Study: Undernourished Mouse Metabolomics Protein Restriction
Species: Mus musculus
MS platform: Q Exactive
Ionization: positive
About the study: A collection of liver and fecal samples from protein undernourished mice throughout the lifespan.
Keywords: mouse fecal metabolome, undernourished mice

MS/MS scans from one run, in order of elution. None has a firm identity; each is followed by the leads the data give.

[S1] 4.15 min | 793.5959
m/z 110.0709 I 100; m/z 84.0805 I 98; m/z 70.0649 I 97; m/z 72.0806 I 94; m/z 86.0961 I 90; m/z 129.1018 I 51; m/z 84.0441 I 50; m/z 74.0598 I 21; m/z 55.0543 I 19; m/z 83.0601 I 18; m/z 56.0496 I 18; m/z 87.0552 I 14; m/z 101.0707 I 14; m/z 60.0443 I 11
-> Fragments with one fitting formula: 129.1018 C6H13N2O+, 110.0709 C5H8N3+, 86.0961 C5H12N+, 84.0805 C5H10N+, 84.0441 C4H6NO+, 74.0598 C3H8NO+, 72.0806 C4H10N+, 70.0649 C4H8N+.

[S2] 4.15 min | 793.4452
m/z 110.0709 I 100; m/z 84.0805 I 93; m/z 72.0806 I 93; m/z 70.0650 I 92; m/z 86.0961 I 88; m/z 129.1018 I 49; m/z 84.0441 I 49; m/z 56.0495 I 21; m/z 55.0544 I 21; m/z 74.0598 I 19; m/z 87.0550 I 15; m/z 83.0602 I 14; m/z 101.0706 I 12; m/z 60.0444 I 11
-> Likely formula C37H60N8O11 ([M+H]+, ion C37H61N8O11+). A better scan would help confirm this.

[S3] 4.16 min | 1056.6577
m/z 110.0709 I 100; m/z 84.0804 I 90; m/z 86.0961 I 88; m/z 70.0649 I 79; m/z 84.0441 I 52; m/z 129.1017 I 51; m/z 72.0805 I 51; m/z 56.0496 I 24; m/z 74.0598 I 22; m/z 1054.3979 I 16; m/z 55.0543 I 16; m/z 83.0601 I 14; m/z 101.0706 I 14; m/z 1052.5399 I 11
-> Fragments with one fitting formula: 129.1017 C6H13N2O+, 110.0709 C5H8N3+, 86.0961 C5H12N+, 84.0804 C5H10N+, 84.0441 C4H6NO+, 72.0805 C4H10N+, 70.0649 C4H8N+, 56.0496 C3H6N+.

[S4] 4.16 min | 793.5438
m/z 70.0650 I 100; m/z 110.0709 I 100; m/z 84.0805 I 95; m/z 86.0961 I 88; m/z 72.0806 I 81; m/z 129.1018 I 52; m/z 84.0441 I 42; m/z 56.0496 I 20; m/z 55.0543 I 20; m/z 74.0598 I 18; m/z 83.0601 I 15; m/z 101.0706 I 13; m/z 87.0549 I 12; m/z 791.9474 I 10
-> Fragments with one fitting formula: 129.1018 C6H13N2O+, 110.0709 C5H8N3+, 86.0961 C5H12N+, 84.0805 C5H10N+, 84.0441 C4H6NO+, 72.0806 C4H10N+, 70.0650 C4H8N+, 56.0496 C3H6N+.

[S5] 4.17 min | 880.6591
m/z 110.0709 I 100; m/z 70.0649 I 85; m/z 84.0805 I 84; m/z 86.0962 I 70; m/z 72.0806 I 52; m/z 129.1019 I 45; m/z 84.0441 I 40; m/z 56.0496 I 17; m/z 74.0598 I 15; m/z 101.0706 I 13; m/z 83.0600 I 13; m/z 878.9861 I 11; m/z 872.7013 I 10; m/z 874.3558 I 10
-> Fragments with one fitting formula: 129.1019 C6H13N2O+, 110.0709 C5H8N3+, 86.0962 C5H12N+, 84.0805 C5H10N+, 84.0441 C4H6NO+, 72.0806 C4H10N+, 70.0649 C4H8N+, 56.0496 C3H6N+.

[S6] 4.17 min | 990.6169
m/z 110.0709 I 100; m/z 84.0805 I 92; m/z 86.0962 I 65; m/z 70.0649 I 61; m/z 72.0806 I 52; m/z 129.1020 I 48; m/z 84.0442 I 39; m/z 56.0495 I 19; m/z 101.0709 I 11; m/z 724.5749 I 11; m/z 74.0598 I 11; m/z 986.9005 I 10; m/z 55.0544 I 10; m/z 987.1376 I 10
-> Fragments with one fitting formula: 129.1020 C6H13N2O+, 110.0709 C5H8N3+, 86.0962 C5H12N+, 84.0805 C5H10N+, 84.0442 C4H6NO+, 72.0806 C4H10N+, 70.0649 C4H8N+, 56.0495 C3H6N+.

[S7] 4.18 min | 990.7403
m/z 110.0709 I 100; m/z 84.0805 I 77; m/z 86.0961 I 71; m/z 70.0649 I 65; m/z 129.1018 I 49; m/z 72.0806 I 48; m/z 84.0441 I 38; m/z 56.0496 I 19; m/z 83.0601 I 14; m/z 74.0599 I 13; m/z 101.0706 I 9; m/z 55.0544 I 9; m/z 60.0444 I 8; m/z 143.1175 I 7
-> Fragments with one fitting formula: 129.1018 C6H13N2O+, 110.0709 C5H8N3+, 86.0961 C5H12N+, 84.0805 C5H10N+, 84.0441 C4H6NO+, 72.0806 C4H10N+, 70.0649 C4H8N+, 56.0496 C3H6N+.

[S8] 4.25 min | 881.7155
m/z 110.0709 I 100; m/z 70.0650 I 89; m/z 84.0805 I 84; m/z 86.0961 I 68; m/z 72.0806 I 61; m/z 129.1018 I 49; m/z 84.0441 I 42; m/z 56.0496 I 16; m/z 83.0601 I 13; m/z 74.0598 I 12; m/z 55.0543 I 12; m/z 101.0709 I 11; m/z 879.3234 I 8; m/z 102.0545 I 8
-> Fragments with one fitting formula: 129.1018 C6H13N2O+, 110.0709 C5H8N3+, 86.0961 C5H12N+, 84.0805 C5H10N+, 84.0441 C4H6NO+, 72.0806 C4H10N+, 70.0650 C4H8N+, 56.0496 C3H6N+.

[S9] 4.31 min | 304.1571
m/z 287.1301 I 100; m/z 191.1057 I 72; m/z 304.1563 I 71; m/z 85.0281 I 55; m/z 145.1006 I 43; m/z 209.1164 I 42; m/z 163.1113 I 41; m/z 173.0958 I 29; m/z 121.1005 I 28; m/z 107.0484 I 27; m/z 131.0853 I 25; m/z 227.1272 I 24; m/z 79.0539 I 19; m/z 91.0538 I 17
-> Formula candidates: C14H26NO4S+ 0.67. Losses from the precursor: NH3 to 287.1301. Fragments with one fitting formula: 145.1006 C11H13+, 131.0853 C10H11+, 121.1005 C9H13+, 91.0538 C7H7+, 85.0281 C4H5O2+, 79.0539 C6H7+.

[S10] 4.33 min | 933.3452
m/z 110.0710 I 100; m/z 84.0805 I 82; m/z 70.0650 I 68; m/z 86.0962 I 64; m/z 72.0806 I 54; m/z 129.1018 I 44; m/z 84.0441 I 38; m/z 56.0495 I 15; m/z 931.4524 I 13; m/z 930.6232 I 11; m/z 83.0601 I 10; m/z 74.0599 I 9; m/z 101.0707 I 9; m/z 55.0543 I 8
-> Fragments with one fitting formula: 129.1018 C6H13N2O+, 110.0710 C5H8N3+, 86.0962 C5H12N+, 84.0805 C5H10N+, 84.0441 C4H6NO+, 72.0806 C4H10N+, 70.0650 C4H8N+, 56.0495 C3H6N+.

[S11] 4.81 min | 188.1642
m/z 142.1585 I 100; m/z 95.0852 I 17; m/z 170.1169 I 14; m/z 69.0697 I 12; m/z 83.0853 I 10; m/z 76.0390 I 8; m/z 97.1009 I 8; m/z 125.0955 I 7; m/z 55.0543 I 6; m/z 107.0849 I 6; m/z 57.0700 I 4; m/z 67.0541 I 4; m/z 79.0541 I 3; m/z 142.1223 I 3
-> Fragments: 142.1585 C9H20N+, 95.0852 C7H11+. [M+H]+ of C10H21NO2; best candidate, uncertain: 2-Aminodecanoic acid, CCCCCCCCC(N)C(=O)O. Likely class: Carboxylic acids and derivatives.
Possible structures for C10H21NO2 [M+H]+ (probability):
  63% 2-Aminodecanoic acid, CCCCCCCCC(N)C(=O)O
  3% 2-amino-8-methylnonanoic acid, CC(C)CCCCCC(N)C(=O)O
  34% something else

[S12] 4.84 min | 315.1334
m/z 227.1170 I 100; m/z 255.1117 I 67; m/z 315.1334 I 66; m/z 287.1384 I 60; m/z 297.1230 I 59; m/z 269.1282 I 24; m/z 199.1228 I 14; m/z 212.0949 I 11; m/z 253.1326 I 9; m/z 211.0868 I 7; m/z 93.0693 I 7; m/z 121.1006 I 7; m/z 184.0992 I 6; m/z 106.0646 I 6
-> [M+H]+ of C17H18N2O4; a weak lead is C=CC1=C(C)C(=O)NC1=Cc1[nH]c(C=O)c(CCC(=O)O)c1C or something close to it. Likely class: Tetrapyrroles and derivatives.
Possible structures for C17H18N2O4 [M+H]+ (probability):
  23% C=CC1=C(C)C(=O)NC1=Cc1[nH]c(C=O)c(CCC(=O)O)c1C
  23% C=CC1=C(C)C(=Cc2[nH]c(C=O)c(CCC(=O)O)c2C)NC1=O
  54% something else

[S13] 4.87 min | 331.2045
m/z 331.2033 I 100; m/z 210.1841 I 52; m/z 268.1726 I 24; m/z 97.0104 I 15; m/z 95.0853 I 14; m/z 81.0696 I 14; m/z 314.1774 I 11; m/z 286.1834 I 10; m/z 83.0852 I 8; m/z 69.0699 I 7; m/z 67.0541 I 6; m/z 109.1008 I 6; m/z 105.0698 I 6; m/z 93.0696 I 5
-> Peaks explained: 268.1726 C15H26NOS+, 210.1841 C13H24NO+. Likely formula C16H30N2O3S ([M+H]+, ion C16H31N2O3S+).

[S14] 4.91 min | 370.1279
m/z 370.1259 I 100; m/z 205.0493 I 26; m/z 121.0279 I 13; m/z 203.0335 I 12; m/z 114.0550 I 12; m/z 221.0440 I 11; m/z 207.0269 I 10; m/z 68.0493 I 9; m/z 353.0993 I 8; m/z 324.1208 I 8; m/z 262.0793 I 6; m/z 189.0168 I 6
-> Peaks explained: 205.0493 C11H9O4+, 203.0335 C11H7O4+, 121.0279 C7H5O2+, 114.0550 C5H8NO2+. Ion formula probably C20H20NO6+.

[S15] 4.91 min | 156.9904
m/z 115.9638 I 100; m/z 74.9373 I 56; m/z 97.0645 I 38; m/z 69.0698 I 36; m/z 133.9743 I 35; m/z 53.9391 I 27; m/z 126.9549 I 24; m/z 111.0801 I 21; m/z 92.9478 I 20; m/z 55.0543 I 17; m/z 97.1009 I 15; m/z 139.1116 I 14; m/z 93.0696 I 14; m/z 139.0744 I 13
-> Likely inorganic or metal-containing ion. A better scan would help confirm this.

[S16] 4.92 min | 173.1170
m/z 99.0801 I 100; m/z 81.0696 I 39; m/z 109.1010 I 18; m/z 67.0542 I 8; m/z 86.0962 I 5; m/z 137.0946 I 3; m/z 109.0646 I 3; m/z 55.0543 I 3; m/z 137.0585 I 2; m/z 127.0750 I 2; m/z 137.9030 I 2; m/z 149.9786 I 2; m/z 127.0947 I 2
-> Likely formula C9H16O3 ([M+H]+, ion C9H17O3+).

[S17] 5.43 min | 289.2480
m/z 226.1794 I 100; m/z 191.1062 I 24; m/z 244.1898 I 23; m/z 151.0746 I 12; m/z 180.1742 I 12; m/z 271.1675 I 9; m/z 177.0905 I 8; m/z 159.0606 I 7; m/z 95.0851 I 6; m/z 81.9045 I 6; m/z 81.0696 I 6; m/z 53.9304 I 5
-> Ion formula probably C15H33N2O3+.

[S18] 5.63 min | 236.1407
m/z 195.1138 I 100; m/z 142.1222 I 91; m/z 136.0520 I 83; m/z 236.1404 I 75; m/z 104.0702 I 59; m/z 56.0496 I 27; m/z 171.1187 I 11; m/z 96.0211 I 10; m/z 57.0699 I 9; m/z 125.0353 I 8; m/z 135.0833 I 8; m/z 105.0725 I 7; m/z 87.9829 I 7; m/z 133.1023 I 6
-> Ion formula probably C10H23NO3P+. Another ion of the same compound would help confirm this.

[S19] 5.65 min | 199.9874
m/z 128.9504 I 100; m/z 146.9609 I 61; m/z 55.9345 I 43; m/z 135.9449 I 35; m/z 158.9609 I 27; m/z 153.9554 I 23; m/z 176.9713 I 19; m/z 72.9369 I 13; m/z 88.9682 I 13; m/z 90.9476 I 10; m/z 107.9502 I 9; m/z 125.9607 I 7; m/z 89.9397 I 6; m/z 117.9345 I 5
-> Likely inorganic or metal-containing ion.

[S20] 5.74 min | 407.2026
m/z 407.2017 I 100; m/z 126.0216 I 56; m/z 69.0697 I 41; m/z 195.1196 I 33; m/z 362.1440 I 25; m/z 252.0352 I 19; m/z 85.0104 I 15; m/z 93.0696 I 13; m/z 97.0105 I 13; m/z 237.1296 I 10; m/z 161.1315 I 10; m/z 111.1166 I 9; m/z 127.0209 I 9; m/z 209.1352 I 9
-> Likely formula C18H34N2O4S2 ([M+H]+, ion C18H35N2O4S2+). A better scan would help confirm this.

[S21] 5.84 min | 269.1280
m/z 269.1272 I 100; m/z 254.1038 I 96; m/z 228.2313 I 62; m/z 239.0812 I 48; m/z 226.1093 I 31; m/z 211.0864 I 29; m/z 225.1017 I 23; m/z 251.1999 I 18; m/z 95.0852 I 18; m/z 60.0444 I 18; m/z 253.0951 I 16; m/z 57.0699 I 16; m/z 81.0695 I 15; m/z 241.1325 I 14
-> Fragment formulas: 239.0812 C14H11N2O2+, 225.1017 C14H13N2O+, 211.0864 C13H11N2O+. Likely formula C16H16N2O2 ([M+H]+, ion C16H17N2O2+).

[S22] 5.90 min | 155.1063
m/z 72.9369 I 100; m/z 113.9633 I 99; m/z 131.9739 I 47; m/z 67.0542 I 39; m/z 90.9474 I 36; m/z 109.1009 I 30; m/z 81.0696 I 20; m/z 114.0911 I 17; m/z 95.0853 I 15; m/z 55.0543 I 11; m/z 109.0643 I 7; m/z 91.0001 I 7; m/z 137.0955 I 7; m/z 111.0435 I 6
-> Likely formula C9H14O2 ([M+H]+, ion C9H15O2+). Some main peaks are unassigned, so the spectrum may be mixed.

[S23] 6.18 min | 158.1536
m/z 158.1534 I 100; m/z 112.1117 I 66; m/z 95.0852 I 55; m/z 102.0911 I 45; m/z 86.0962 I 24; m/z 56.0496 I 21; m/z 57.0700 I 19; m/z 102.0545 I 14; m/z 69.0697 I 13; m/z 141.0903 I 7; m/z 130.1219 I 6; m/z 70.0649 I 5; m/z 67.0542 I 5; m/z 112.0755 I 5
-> Peaks explained: 112.1117 C7H14N+, 95.0852 C7H11+. Likely formula C9H19NO ([M+H]+, ion C9H20NO+).
Possible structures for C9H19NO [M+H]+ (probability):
  11% N,N-dibutylformamide, CCCCN(C=O)CCCC
  89% something else

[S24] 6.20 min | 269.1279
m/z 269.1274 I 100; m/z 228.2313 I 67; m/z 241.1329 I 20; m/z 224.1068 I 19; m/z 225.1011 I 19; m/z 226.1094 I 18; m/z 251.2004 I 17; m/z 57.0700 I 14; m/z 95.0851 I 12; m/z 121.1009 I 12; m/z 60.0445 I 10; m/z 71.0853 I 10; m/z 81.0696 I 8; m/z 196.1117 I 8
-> Fragment formulas: 241.1329 C15H17N2O+, 225.1011 C14H13N2O+, 224.1068 C15H14NO+, 121.1009 C9H13+, 95.0851 C7H11+, 57.0700 C4H9+. Ion formula probably C16H17N2O2+.

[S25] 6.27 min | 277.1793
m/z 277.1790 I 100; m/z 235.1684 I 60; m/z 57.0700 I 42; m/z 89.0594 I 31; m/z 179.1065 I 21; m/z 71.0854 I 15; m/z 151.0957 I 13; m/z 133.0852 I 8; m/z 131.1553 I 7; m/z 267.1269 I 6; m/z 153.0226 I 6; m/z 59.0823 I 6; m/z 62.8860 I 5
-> Likely formula C17H24O3 ([M+H]+, ion C17H25O3+).
Possible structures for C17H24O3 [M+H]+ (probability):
  20% (2,6-ditert-butyl-4-formylphenyl) acetate, CC(=O)Oc1c(C(C)(C)C)cc(C=O)cc1C(C)(C)C
  5% (2,4-ditert-butyl-6-formylphenyl) acetate, CC(=O)Oc1c(C=O)cc(C(C)(C)C)cc1C(C)(C)C
  3% (3,6-ditert-butyl-2-formylphenyl) acetate, CC(=O)Oc1c(C(C)(C)C)ccc(C(C)(C)C)c1C=O
  3% CC(=O)OC=C1C=C(C(C)(C)C)C(=O)C(C(C)(C)C)=C1
  69% something else

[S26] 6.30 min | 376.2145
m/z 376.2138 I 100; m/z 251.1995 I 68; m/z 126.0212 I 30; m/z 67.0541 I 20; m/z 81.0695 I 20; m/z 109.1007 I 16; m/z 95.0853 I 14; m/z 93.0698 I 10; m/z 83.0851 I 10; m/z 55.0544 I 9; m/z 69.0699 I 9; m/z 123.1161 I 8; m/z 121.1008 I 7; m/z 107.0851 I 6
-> A weak lead: FA 16:2;O amide of taurine, C18H33NO5S, [M+H]+.

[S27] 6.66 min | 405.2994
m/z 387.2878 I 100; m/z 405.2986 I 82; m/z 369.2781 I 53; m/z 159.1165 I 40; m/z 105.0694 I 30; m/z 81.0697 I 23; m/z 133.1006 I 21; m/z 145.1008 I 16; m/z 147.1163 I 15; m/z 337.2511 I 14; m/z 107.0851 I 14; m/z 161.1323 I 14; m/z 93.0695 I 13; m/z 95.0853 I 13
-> Assigned ions: 387.2878 C25H39O3+, 369.2781 C25H37O2+. [M+H]+ of C25H40O4; probably COC(=O)CCC(C)C1CCC2C3CC(=O)C4CC(O)CCC4(C)C3CCC12C or a near isomer. Likely class: Steroids and steroid derivatives.
Possible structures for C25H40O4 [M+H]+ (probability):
  18% COC(=O)CCC(C)C1CCC2C3CC(=O)C4CC(O)CCC4(C)C3CCC12C
  11% COC(=O)CCC(C)C1CCC2C3C(=O)CC4CC(O)CCC4(C)C3CCC12C
  6% COC(=O)CCC(C)C1CCC2C3CCC4CC(O)CCC4(C)C34OC4CC12C
  3% COC(=O)CCC(C)C1CCC2C3CCC4COC(=O)CCC4(C)C3CCC12C
  3% COC(=O)CCC(C)C1CCC2C3CCC4CC(=O)CCC4(C)C3CC(O)C12C
  59% something else

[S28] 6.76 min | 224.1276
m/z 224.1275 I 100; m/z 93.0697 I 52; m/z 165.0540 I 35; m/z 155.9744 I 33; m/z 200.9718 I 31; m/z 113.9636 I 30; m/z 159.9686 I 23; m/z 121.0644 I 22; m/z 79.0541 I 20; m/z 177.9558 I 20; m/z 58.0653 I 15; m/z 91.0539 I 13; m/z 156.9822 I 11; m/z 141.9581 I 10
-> The ion is C12H18NO3+.

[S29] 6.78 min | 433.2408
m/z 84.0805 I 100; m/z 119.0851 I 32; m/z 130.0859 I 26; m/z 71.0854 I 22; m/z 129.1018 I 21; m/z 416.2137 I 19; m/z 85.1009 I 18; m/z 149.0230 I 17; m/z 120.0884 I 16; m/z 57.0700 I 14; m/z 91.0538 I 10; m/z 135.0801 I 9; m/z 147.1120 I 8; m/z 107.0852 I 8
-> Formula candidates: C17H33N6O7+ 0.26; C20H34N4NaO5+ 0.10. Losses from the precursor: NH3 to 416.2137. Fragments with one fitting formula: 130.0859 C6H12NO2+, 129.1018 C6H13N2O+, 119.0851 C9H11+, 91.0538 C7H7+, 85.1009 C6H13+, 84.0805 C5H10N+, 71.0854 C5H11+, 57.0700 C4H9+.
